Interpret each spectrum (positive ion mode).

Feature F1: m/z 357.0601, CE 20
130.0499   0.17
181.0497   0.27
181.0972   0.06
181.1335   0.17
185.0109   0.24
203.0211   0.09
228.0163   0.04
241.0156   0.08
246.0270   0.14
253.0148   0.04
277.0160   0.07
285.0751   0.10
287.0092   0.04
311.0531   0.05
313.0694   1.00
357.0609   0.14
Mass differences fit CO2 to 313.0694. Fragments with one fitting formula: 130.0499 C5H8NO3+. Ranked ion formulas (unconfirmed): C12H14N4O7P+ (67% of fragment height); C13H14ClN4O6+ (70% of fragment height).

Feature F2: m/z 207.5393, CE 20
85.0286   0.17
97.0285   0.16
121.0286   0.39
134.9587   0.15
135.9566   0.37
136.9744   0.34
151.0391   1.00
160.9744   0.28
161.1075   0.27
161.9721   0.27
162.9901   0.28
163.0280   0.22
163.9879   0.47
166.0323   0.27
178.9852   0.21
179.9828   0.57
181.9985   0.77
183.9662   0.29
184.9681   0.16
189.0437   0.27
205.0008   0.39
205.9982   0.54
Unknown.

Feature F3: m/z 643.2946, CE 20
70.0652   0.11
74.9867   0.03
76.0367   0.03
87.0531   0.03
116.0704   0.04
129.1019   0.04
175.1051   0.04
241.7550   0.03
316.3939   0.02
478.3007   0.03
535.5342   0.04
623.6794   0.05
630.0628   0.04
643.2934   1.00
Tentative composition C30H44N4NaO10+. This ion alone may not settle the call.

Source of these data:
Organism listed for the study: Homo sapiens
Dataset: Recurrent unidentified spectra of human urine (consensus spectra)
